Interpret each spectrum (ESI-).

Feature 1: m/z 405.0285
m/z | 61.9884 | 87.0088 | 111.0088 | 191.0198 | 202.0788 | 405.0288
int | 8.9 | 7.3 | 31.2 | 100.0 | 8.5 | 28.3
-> By mass alone: 111.0088 C5H3O3-, 87.0088 C3H3O3-. No formula scored well. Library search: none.

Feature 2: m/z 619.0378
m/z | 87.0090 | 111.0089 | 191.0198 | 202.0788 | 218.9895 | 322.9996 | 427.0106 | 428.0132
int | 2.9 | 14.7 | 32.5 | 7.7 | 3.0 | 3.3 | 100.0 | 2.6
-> By mass alone: 111.0089 C5H3O3-. Tentative formulas, best first: C17H19N2O23-, score 0.32. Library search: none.

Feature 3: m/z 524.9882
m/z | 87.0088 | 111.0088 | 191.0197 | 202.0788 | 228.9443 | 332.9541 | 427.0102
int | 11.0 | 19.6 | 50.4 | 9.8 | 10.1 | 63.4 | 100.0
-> Precursor loses H3PO4 to 427.0102. By mass alone: 111.0088 C5H3O3-, 87.0088 C3H3O3-. No formula scored well. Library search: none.

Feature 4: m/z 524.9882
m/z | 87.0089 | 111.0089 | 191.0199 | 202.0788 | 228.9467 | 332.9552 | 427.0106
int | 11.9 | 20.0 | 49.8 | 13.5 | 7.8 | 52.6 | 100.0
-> Precursor loses H3PO4 to 427.0106. By mass alone: 111.0089 C5H3O3-, 87.0089 C3H3O3-. No formula scored well. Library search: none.

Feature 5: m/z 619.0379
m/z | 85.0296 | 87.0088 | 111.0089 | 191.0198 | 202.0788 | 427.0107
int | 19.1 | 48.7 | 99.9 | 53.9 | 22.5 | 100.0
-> By mass alone: 111.0089 C5H3O3-, 87.0088 C3H3O3-, 85.0296 C4H5O2-. Tentative formulas, best first: C17H19N2O23-, score 0.25. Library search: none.

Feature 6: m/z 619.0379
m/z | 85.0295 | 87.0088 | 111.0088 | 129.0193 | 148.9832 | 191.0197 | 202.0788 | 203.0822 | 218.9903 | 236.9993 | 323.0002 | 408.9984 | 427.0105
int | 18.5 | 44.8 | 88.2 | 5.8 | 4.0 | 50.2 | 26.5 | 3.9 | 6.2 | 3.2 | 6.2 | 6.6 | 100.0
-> By mass alone: 129.0193 C5H5O4-, 111.0088 C5H3O3-, 87.0088 C3H3O3-, 85.0295 C4H5O2-. No formula scored well. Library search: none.

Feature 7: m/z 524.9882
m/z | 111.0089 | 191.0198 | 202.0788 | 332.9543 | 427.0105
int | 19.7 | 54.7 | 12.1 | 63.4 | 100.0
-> Precursor loses H3PO4 to 427.0105. By mass alone: 111.0089 C5H3O3-. No formula scored well. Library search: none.

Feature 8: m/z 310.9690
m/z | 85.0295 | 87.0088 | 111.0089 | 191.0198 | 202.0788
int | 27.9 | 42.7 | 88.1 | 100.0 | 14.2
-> By mass alone: 87.0088 C3H3O3-, 85.0295 C4H5O2-. No formula scored well. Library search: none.

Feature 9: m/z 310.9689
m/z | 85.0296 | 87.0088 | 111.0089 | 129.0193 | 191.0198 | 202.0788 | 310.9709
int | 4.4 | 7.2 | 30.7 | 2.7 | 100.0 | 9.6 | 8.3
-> By mass alone: 87.0088 C3H3O3-. No formula scored well. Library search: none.

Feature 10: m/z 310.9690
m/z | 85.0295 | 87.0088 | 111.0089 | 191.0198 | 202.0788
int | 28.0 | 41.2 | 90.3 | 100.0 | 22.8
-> By mass alone: 87.0088 C3H3O3-, 85.0295 C4H5O2-. No formula scored well. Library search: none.

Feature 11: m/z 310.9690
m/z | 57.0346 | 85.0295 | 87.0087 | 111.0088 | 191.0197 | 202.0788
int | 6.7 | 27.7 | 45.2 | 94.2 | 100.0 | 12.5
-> By mass alone: 87.0087 C3H3O3-, 85.0295 C4H5O2-, 57.0346 C3H5O-. No formula scored well. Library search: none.

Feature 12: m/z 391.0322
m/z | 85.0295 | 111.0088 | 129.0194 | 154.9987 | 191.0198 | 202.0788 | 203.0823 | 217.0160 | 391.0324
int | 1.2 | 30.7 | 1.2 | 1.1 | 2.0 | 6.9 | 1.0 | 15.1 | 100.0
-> By mass alone: 111.0088 C5H3O3-. No formula scored well. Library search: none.

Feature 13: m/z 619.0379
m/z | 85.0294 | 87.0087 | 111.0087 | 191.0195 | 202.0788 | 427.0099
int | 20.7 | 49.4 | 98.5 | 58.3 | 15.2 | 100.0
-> By mass alone: 111.0087 C5H3O3-, 87.0087 C3H3O3-, 85.0294 C4H5O2-. Tentative formulas, best first: C17H19N2O23-, score 0.22. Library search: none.

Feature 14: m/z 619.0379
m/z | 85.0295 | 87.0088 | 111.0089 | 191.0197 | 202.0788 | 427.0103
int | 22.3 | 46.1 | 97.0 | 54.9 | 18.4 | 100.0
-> By mass alone: 111.0089 C5H3O3-, 87.0088 C3H3O3-, 85.0295 C4H5O2-. Tentative formulas, best first: C17H19N2O23-, score 0.25. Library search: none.

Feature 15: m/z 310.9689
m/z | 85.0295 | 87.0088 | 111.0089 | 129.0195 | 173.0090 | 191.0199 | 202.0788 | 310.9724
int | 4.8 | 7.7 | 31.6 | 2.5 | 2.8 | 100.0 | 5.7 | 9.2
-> By mass alone: 87.0088 C3H3O3-. No formula scored well. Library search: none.

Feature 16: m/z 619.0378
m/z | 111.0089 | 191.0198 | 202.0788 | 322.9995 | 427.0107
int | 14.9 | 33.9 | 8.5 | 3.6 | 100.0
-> By mass alone: 111.0089 C5H3O3-. Tentative formulas, best first: C17H19N2O23-, score 0.17. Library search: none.

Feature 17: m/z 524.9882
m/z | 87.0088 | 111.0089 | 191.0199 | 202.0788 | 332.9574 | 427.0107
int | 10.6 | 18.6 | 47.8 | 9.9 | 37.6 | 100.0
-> Precursor loses H3PO4 to 427.0107. By mass alone: 111.0089 C5H3O3-, 87.0088 C3H3O3-. No formula scored well. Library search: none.

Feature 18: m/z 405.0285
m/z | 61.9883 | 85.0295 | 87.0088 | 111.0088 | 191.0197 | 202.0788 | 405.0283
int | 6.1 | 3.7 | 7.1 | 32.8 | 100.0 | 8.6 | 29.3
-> Tentative formulas, best first: C18H13O9S-, score 0.69. If right, neutral C18H14O9S, [M-H]-. Assuming C18H13O9S-: fragments: 191.0197 C6H7O7-, 111.0088 C5H3O3-, 87.0088 C3H3O3-. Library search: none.

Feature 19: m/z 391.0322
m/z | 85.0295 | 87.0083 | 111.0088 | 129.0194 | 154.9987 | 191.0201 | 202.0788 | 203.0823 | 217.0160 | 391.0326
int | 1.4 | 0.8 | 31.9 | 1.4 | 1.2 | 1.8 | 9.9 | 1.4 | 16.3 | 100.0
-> By mass alone: 111.0088 C5H3O3-. No formula scored well. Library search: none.
